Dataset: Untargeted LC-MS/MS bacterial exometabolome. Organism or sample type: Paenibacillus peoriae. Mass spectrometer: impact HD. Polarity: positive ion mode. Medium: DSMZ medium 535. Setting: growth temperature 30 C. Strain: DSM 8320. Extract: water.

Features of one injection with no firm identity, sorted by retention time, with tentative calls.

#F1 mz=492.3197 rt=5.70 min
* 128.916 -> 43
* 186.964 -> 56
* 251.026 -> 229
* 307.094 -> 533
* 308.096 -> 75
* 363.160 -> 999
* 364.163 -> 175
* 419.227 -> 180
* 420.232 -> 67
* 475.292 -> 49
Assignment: Candidate ion formulas, none certain: C30H42N3O3+ (score 0.15, explains 58%). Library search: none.

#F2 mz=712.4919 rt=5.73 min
* 120.926 -> 156
* 163.976 -> 294
* 549.486 -> 176
* 550.490 -> 103
* 571.469 -> 123 "C35H64NaO4+"
* 572.473 -> 67 "C31H68NNaO4P+"
* 575.504 -> 999 "C35H68NaO4+"
* 576.505 -> 152
* 669.446 -> 92 "C35H67NaO8P+"
* 712.487 -> 136 "C37H72NNaO8P+ (precursor)"
Assignment: Tentatively the lipid PE 32:1 (C37H72NO8P, [M+Na]+). Estimated probability 0.51.

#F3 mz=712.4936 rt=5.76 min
* 120.926 -> 100
* 163.976 -> 258
* 549.487 -> 179
* 571.470 -> 142 "C35H64NaO4+"
* 572.471 -> 62
* 575.502 -> 999 "C35H68NaO4+"
* 576.506 -> 157
* 669.446 -> 129 "C35H67NaO8P+"
* 670.455 -> 66
* 712.492 -> 118 "C37H72NNaO8P+ (precursor)"
Assignment: Tentatively the lipid PE 32:1 (C37H72NO8P, [M+Na]+). Estimated probability 0.51.

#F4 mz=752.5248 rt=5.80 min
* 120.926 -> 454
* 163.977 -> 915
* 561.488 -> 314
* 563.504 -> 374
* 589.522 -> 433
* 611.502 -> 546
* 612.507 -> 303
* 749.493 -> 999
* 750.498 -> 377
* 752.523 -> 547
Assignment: Best ion formula, uncertain: C40H76NNaO8P+.

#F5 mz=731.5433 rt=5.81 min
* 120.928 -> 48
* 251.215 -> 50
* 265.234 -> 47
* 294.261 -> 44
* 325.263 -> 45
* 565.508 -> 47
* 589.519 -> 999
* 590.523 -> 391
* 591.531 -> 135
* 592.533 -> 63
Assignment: Best ion formula, uncertain: C40H77NO8P+.

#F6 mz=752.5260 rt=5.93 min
* 120.928 -> 286
* 163.977 -> 999
* 563.500 -> 276
* 589.518 -> 509
* 611.501 -> 442 "C38H68NaO4+"
* 612.504 -> 242
* 709.484 -> 294
* 749.495 -> 892
* 750.498 -> 244
* 752.527 -> 379 "C40H76NNaO8P+ (precursor)"
Assignment: Best ion formula, uncertain: C40H76NNaO8P+.

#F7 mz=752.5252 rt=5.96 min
* 120.927 -> 327
* 163.977 -> 999
* 194.975 -> 251
* 563.499 -> 209
* 589.517 -> 489
* 611.501 -> 635 "C38H68NaO4+"
* 612.505 -> 225
* 709.481 -> 424 "C38H71NaO8P+"
* 749.496 -> 772
* 752.524 -> 560 "C40H76NNaO8P+ (precursor)"
Assignment: Best ion formula, uncertain: C40H76NNaO8P+. Estimated probability 0.61.

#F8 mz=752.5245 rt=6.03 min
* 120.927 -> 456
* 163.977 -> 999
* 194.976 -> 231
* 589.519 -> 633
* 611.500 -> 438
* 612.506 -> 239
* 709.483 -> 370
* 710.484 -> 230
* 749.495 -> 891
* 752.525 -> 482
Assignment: Best ion formula, uncertain: C40H76NNaO8P+.

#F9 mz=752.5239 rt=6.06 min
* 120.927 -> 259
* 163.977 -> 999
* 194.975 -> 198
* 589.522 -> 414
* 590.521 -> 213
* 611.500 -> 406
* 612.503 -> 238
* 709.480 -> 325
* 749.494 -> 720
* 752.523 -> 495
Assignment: Best ion formula, uncertain: C40H76NNaO8P+.

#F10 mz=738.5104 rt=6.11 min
* 120.927 -> 415
* 163.977 -> 999
* 194.975 -> 317
* 549.486 -> 866 "C35H65O4+"
* 550.489 -> 377
* 575.503 -> 574 "C37H67O4+"
* 576.507 -> 275
* 597.486 -> 562
* 695.466 -> 446 "C39H68O8P+"
* 738.508 -> 563 "C41H73NO8P+ (precursor)"
Assignment: Best ion formula, uncertain: C41H73NO8P+. Estimated probability 0.57.

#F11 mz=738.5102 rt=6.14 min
* 120.927 -> 344
* 163.976 -> 999
* 194.976 -> 272
* 549.485 -> 703 "C35H65O4+"
* 575.504 -> 564 "C37H67O4+"
* 576.504 -> 306
* 597.484 -> 648
* 598.489 -> 270
* 695.464 -> 383 "C39H68O8P+"
* 738.508 -> 528 "C41H73NO8P+ (precursor)"
Assignment: Best ion formula, uncertain: C41H73NO8P+. Estimated probability 0.57.

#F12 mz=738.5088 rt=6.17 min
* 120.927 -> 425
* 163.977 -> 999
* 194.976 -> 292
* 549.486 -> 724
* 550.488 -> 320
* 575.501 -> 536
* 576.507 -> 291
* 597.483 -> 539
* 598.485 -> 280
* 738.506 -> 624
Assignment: Best ion formula, uncertain: C41H73NO8P+.

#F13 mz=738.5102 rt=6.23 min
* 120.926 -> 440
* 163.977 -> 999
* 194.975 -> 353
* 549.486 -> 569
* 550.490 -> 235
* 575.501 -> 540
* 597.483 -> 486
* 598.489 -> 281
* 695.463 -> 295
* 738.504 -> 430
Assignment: Best ion formula, uncertain: C41H73NO8P+.

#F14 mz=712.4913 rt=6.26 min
* 120.926 -> 187
* 163.976 -> 567
* 549.487 -> 371
* 550.492 -> 112
* 571.466 -> 266 "C35H64NaO4+"
* 572.472 -> 131
* 575.502 -> 999 "C35H68NaO4+"
* 576.503 -> 171
* 669.446 -> 172 "C35H67NaO8P+"
* 712.492 -> 242 "C37H72NNaO8P+ (precursor)"
Assignment: Tentatively the lipid PE 32:1 (C37H72NO8P, [M+Na]+). Estimated probability 0.50.

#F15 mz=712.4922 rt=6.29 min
* 120.926 -> 275
* 163.977 -> 616
* 549.485 -> 368
* 550.489 -> 127
* 571.469 -> 251 "C35H64NaO4+"
* 572.469 -> 115
* 575.501 -> 999 "C35H68NaO4+"
* 576.506 -> 157
* 669.447 -> 209 "C35H67NaO8P+"
* 712.492 -> 233 "C37H72NNaO8P+ (precursor)"
Assignment: Tentatively the lipid PE 32:1 (C37H72NO8P, [M+Na]+). Estimated probability 0.51.

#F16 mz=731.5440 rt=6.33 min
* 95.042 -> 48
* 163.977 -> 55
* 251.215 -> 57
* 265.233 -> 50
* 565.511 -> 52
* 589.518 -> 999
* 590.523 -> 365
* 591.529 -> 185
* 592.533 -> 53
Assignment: Best ion formula, uncertain: C40H77NO8P+.

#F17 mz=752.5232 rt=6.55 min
* 120.926 -> 368
* 163.976 -> 999
* 589.517 -> 556
* 590.521 -> 269
* 611.500 -> 558 "C38H68NaO4+"
* 612.507 -> 230
* 709.482 -> 398 "C38H71NaO8P+"
* 710.484 -> 205
* 749.495 -> 605
* 752.522 -> 513 "C40H76NNaO8P+ (precursor)"
Assignment: Best ion formula, uncertain: C40H76NNaO8P+. Estimated probability 0.61.

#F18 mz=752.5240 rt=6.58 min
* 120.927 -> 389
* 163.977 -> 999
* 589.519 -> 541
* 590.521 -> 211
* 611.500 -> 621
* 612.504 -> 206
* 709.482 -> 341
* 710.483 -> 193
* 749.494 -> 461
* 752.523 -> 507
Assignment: Best ion formula, uncertain: C40H76NNaO8P+.

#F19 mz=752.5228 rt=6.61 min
* 120.927 -> 440
* 163.977 -> 999
* 589.519 -> 663
* 590.519 -> 199
* 611.503 -> 633
* 612.501 -> 225
* 709.482 -> 427 "C38H71NaO8P+"
* 710.481 -> 199
* 749.493 -> 625
* 752.526 -> 749 "C40H76NNaO8P+ (precursor)"
Assignment: Best ion formula, uncertain: C40H76NNaO8P+. Estimated probability 0.61.

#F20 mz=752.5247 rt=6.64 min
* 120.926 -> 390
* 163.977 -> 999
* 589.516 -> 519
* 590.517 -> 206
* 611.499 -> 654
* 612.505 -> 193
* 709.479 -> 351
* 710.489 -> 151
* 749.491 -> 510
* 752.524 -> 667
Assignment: Best ion formula, uncertain: C40H76NNaO8P+.

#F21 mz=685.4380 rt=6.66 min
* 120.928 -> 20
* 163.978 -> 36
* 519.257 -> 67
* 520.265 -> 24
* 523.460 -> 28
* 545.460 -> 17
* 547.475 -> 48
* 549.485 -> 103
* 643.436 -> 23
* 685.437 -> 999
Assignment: Ion formula C42H63NaO4P+; adduct and structure open. This ion alone may not settle the call.

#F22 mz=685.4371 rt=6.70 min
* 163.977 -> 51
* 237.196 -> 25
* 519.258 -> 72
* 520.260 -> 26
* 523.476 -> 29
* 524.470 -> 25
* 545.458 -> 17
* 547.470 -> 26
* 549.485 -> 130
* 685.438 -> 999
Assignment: Ion formula C42H63NaO4P+; adduct and structure open. This ion alone may not settle the call.

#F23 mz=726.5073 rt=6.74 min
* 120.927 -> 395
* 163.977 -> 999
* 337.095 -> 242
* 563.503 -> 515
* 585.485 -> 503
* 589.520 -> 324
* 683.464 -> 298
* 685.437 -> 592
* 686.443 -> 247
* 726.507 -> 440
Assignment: Best ion formula, uncertain: C38H74NNaO8P+.

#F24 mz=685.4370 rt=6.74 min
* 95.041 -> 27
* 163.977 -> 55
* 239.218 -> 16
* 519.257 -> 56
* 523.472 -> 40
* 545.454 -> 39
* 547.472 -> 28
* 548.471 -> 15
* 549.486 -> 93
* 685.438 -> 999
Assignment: Best ion formula, uncertain: C42H63NaO4P+. This ion alone may not settle the call.

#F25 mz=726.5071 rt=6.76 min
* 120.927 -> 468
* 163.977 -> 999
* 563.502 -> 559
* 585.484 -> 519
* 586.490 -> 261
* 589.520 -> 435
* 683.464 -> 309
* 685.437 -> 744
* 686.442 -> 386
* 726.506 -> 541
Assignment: Best ion formula, uncertain: C38H74NNaO8P+.

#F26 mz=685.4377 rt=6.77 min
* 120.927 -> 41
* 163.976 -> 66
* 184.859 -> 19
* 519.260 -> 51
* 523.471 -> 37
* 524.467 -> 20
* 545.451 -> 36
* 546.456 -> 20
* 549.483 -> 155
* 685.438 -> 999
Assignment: Best ion formula, uncertain: C42H63NaO4P+. This ion alone may not settle the call.

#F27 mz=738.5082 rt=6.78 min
* 120.927 -> 313
* 163.976 -> 999
* 575.503 -> 280
* 577.515 -> 333
* 597.485 -> 308 "C37H66NaO4+"
* 599.498 -> 210 "C37H68NaO4+"
* 695.464 -> 197 "C37H69NaO8P+"
* 735.479 -> 249
* 736.489 -> 249
* 738.505 -> 254 "C39H74NNaO8P+ (precursor)"
Assignment: Best ion formula, uncertain: C39H74NNaO8P+. Estimated probability 0.64.

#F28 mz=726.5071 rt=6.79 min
* 120.927 -> 428
* 163.977 -> 999
* 563.504 -> 637
* 564.506 -> 243
* 585.484 -> 470 "C36H66NaO4+"
* 589.518 -> 400 "C36H70NaO4+"
* 683.463 -> 370 "C36H69NaO8P+"
* 685.439 -> 795
* 686.439 -> 443
* 726.509 -> 451 "C38H74NNaO8P+ (precursor)"
Assignment: Best ion formula, uncertain: C38H74NNaO8P+. Estimated probability 0.51.

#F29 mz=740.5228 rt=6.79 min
* 120.927 -> 397
* 163.977 -> 999
* 194.975 -> 503
* 575.502 -> 298
* 577.516 -> 316
* 597.482 -> 317
* 599.502 -> 345 "C37H68NaO4+"
* 697.482 -> 249 "C37H71NaO8P+"
* 738.509 -> 344
* 740.526 -> 386 "C39H76NNaO8P+ (precursor)"
Assignment: Best ion formula, uncertain: C39H76NNaO8P+. Estimated probability 0.80.

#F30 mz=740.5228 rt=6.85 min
* 120.927 -> 364
* 163.977 -> 999
* 194.977 -> 321
* 575.502 -> 259
* 577.518 -> 387
* 597.485 -> 240
* 599.498 -> 286 "C37H68NaO4+"
* 697.480 -> 251 "C37H71NaO8P+"
* 738.507 -> 185
* 740.520 -> 314 "C39H76NNaO8P+ (precursor)"
Assignment: Best ion formula, uncertain: C39H76NNaO8P+. Estimated probability 0.80.
